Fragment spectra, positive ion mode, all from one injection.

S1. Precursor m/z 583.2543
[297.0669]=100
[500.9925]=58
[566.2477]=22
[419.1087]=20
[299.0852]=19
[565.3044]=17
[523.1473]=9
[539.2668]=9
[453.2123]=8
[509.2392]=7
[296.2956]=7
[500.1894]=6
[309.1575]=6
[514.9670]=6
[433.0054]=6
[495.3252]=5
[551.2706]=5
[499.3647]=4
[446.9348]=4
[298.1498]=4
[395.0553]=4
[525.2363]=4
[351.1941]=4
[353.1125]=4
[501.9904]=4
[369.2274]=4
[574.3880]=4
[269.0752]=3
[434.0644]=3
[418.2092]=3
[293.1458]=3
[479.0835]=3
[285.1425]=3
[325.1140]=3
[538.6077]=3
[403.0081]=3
Likely formula C33H34N4O6 ([M+H]+, ion C33H35N4O6+). A better scan would help confirm this. Estimated probability 0.70. RT 150 s.

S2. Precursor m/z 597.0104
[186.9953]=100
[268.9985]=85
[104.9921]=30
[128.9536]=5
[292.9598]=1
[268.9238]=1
Likely salt cluster ion: C14H21O14Na8+. Estimated probability 0.94. RT 154 s.

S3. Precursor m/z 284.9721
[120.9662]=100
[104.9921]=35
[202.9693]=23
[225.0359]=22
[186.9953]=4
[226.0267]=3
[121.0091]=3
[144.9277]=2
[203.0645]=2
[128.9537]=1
Reads as inorganic or metal-containing ion. Estimated probability 0.80. RT 155 s.

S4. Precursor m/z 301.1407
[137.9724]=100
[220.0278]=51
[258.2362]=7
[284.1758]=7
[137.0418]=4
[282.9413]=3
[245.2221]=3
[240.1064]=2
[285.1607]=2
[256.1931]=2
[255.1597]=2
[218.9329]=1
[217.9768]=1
Best ion formula, uncertain: C16H22NaO4+. A better scan would help confirm this. Much of the strong signal is not assigned to this ion. RT 156 s.

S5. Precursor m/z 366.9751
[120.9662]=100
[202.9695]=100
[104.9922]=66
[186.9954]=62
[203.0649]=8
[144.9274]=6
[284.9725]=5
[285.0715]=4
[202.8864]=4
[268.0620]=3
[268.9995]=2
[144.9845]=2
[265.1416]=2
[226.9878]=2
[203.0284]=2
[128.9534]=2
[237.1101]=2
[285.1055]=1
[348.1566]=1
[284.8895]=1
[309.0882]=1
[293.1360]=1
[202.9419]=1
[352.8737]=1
Likely salt cluster ion: C6H12O10PNa4+. Estimated probability 0.93. RT 156 s.

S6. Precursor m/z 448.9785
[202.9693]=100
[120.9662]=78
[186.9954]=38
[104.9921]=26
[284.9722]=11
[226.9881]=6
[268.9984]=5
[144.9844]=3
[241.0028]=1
Reads as inorganic or metal-containing ion. Estimated probability 0.80. RT 158 s.

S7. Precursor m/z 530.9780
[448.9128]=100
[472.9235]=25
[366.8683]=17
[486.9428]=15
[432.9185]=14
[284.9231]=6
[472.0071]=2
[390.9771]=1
Reads as inorganic or metal-containing ion. A better scan would help confirm this. Estimated probability 0.78. RT 159 s.

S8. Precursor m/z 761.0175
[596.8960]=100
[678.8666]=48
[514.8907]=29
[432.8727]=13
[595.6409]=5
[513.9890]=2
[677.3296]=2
Likely salt cluster ion: C18H27O18Na10+. A better scan would help confirm this. Estimated probability 0.84. RT 164 s.

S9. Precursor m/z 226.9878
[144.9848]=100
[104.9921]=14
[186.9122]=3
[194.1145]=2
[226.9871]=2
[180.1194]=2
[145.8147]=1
Likely salt cluster ion: C4H7O5Na4+. Estimated probability 0.97. RT 165 s.

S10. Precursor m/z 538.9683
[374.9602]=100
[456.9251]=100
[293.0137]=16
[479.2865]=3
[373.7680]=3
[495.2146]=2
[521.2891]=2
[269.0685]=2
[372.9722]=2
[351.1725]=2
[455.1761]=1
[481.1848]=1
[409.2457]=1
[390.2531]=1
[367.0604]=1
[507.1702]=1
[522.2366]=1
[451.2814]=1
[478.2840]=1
Reads as inorganic or metal-containing ion. A better scan would help confirm this. Estimated probability 0.77. RT 167 s.

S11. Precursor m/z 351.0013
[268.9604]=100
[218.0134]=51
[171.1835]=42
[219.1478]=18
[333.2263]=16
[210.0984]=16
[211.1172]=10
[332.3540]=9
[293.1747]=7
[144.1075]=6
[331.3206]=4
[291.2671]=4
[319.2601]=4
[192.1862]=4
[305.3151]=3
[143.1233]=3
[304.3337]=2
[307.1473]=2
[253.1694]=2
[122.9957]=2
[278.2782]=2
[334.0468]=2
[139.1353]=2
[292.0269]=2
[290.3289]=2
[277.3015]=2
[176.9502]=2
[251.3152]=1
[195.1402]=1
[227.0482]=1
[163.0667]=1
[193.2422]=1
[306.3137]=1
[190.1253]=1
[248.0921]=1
Likely salt cluster ion: C8H12O8Na5+. A better scan would help confirm this. Estimated probability 0.95. RT 171 s.

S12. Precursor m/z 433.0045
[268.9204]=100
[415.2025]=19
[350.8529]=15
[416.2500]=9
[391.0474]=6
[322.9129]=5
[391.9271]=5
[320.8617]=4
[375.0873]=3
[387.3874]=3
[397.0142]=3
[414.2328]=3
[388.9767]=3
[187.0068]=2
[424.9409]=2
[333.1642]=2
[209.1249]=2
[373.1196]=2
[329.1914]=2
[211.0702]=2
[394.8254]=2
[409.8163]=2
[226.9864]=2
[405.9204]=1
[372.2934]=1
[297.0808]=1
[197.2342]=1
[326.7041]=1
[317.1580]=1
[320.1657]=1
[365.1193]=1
Likely salt cluster ion: C10H15O10Na6+. A better scan would help confirm this. Estimated probability 0.85. RT 171 s.

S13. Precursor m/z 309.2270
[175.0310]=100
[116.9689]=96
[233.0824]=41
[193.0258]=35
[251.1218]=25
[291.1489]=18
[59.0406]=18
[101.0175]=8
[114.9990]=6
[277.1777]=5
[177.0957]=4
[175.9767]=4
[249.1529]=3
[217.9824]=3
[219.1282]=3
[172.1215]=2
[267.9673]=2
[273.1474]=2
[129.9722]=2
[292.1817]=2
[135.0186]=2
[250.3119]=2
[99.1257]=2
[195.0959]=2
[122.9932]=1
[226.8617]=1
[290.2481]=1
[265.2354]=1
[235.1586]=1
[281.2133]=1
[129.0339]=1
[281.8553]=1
Best ion formula, uncertain: C15H33O6+. A better scan would help confirm this. Much of the strong signal is not assigned to this ion. RT 179 s.

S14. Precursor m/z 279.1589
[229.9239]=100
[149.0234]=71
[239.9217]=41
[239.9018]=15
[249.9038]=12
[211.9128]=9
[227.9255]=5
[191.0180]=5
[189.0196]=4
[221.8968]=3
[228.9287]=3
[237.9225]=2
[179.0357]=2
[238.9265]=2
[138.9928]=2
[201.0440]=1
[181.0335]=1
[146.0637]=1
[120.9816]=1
Best ion formula, uncertain: C16H23O4+. Much of the strong signal is not assigned to this ion. RT 182 s.

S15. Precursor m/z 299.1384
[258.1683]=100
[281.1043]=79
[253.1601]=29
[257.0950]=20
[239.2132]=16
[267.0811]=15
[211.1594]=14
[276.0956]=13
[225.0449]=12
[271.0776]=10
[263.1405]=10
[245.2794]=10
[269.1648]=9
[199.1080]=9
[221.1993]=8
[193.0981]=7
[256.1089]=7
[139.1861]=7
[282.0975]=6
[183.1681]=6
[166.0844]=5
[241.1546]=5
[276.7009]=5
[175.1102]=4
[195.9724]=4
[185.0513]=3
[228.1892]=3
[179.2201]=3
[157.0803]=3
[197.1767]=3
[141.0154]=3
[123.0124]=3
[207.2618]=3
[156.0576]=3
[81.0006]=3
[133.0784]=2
Best ion formula, uncertain: C17H19N2O3+. A better scan would help confirm this. Much of the strong signal is not assigned to this ion. RT 184 s.

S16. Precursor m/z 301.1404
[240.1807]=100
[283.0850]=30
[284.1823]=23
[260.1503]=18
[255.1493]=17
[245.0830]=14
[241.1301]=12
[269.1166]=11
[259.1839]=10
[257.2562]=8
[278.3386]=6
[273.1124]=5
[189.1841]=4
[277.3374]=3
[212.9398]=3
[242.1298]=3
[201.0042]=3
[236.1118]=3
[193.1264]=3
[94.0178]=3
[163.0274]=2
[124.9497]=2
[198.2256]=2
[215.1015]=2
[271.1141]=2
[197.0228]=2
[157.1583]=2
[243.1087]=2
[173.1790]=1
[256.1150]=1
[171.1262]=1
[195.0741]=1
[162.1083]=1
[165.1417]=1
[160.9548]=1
Ion formula C16H22NaO4+; adduct and structure open. Another ion of the same compound would help confirm this. Much of the strong signal is not assigned to this ion. RT 187 s.

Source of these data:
Source: Homo sapiens
MS platform: LTQ Velos ETD
Clinical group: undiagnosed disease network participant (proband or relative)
Method: LC-MS/MS lipidomics positive mode
Material: blood plasma
Study: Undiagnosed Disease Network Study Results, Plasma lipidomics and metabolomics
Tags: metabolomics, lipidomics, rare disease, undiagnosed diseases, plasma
